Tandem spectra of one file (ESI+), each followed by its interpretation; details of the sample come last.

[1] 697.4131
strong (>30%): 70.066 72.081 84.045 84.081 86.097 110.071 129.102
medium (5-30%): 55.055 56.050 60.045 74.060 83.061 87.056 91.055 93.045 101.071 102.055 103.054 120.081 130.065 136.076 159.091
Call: Small ions: 86.097 C5H12N+, 84.081 C5H10N+, 70.066 C4H8N+. Commonly read as 86.097 (leucine or isoleucine immonium), 84.081 (lysine or pipecolate immonium), 70.066 (proline immonium), though other structures fit. RT = 359 s

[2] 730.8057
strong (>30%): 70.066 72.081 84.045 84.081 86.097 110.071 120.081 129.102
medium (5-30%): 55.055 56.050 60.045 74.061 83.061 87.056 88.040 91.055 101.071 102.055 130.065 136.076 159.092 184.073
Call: Small ions: 86.097 C5H12N+, 84.081 C5H10N+, 70.066 C4H8N+. Commonly read as 84.081 (lysine or pipecolate immonium), 70.066 (proline immonium), though other structures fit. RT = 360 s

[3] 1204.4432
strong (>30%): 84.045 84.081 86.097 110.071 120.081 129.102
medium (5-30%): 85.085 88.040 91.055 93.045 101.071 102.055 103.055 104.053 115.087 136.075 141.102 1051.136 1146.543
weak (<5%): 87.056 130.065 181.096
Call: Small ions: 120.081 C8H10N+, 86.097 C5H12N+, 84.081 C5H10N+. Commonly read as 120.081 (phenylalanine immonium), 86.097 (leucine or isoleucine immonium), 84.081 (lysine or pipecolate immonium), though other structures fit. RT = 366 s

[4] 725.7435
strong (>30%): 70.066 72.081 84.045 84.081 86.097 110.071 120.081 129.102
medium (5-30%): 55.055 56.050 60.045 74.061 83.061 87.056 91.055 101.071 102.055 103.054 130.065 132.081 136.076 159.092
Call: Small ions: 86.097 C5H12N+, 84.081 C5H10N+, 70.066 C4H8N+. Commonly read as 86.097 (leucine or isoleucine immonium), 84.081 (lysine or pipecolate immonium), 70.066 (proline immonium), though other structures fit. RT = 360 s

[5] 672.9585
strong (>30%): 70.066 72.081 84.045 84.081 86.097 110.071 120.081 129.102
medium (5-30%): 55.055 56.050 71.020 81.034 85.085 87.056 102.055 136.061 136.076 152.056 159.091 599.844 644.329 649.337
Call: Small ions: 86.097 C5H12N+, 84.081 C5H10N+, 70.066 C4H8N+. Commonly read as 86.097 (leucine or isoleucine immonium), 84.081 (lysine or pipecolate immonium), 70.066 (proline immonium), though other structures fit. RT = 367 s

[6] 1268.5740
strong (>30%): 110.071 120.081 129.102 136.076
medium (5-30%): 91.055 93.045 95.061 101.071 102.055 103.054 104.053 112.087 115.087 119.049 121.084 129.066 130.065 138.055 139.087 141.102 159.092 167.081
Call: Small ions: 120.081 C8H10N+, 110.071 C5H8N3+, 91.055 C7H7+. Commonly read as 120.081 (phenylalanine immonium), 110.071 (histidine immonium), 91.055 (benzyl or tropylium), though other structures fit. RT = 359 s

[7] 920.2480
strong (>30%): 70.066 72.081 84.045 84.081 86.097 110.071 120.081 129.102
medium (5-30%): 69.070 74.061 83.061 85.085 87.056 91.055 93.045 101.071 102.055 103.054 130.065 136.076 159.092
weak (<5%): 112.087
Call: Small ions: 86.097 C5H12N+, 84.081 C5H10N+, 70.066 C4H8N+. Commonly read as 86.097 (leucine or isoleucine immonium), 84.081 (lysine or pipecolate immonium), 70.066 (proline immonium), though other structures fit. RT = 360 s

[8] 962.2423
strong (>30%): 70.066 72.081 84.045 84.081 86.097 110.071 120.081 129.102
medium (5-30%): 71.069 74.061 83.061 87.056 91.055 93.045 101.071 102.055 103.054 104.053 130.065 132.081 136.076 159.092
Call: Small ions: 86.097 C5H12N+, 84.081 C5H10N+, 70.066 C4H8N+. Commonly read as 86.097 (leucine or isoleucine immonium), 84.081 (lysine or pipecolate immonium), 70.066 (proline immonium), though other structures fit. RT = 356 s

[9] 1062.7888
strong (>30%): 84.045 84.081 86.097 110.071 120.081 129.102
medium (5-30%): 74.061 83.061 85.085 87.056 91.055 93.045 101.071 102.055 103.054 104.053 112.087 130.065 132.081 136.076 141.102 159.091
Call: Small ions: 110.071 C5H8N3+, 86.097 C5H12N+, 84.081 C5H10N+. Commonly read as 110.071 (histidine immonium), 86.097 (leucine or isoleucine immonium), 84.081 (lysine or pipecolate immonium), though other structures fit. RT = 359 s

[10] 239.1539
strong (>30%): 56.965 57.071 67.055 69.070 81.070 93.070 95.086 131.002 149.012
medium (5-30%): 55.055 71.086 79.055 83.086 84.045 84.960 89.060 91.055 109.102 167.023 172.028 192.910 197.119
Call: Small ions: 95.086 C7H11+, 81.070 C6H9+, 67.055 C5H7+. RT = 358 s

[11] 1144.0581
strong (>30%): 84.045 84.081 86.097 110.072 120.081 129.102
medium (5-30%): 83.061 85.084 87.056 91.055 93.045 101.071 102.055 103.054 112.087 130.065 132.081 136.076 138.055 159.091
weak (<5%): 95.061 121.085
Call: Small ions: 110.072 C5H8N3+, 86.097 C5H12N+, 84.081 C5H10N+. Commonly read as 110.072 (histidine immonium), 86.097 (leucine or isoleucine immonium), 84.081 (lysine or pipecolate immonium), though other structures fit. RT = 357 s

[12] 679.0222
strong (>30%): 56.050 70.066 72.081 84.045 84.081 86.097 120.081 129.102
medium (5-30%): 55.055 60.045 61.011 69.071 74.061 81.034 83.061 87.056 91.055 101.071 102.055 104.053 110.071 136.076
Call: Small ions: 86.097 C5H12N+, 84.081 C5H10N+, 70.066 C4H8N+. Commonly read as 86.097 (leucine or isoleucine immonium), 84.081 (lysine or pipecolate immonium), 70.066 (proline immonium), though other structures fit. RT = 366 s

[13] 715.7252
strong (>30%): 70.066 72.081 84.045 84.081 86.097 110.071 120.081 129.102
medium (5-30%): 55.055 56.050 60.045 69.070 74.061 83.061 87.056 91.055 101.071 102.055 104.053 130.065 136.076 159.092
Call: Small ions: 86.097 C5H12N+, 84.081 C5H10N+, 70.066 C4H8N+. Commonly read as 86.097 (leucine or isoleucine immonium), 84.081 (lysine or pipecolate immonium), 70.066 (proline immonium), though other structures fit. RT = 357 s

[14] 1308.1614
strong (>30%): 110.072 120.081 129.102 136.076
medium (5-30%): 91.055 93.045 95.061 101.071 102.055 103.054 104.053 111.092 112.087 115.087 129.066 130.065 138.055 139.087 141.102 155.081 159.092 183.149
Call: Small ions: 120.081 C8H10N+, 110.072 C5H8N3+, 91.055 C7H7+. Commonly read as 120.081 (phenylalanine immonium), 110.072 (histidine immonium), 91.055 (benzyl or tropylium), though other structures fit. RT = 356 s

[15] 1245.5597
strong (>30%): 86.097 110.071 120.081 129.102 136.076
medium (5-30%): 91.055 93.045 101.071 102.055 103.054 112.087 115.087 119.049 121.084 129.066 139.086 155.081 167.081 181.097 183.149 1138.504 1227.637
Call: Small ions: 120.081 C8H10N+, 110.071 C5H8N3+, 86.097 C5H12N+. Commonly read as 120.081 (phenylalanine immonium), 110.071 (histidine immonium), 86.097 (leucine or isoleucine immonium), though other structures fit. RT = 364 s

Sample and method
Species: Mus musculus
Mass spectrometer: Q Exactive Plus
Study design: Mice infected with Trypanosoma cruzi were treated with carnitine, benznidazole or vehicle, and compared with uninfected mice. Liver and oesophagus metabolomes were profiled at day 17 after infection to test how carnitine supplementation alters infection-induced metabolic changes.
Treatment: uninfected, no treatment
Material: oesophagus
Time: 17 days after infection
Method: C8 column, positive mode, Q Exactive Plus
Health: healthy
Strain: C3H/HeJ
Data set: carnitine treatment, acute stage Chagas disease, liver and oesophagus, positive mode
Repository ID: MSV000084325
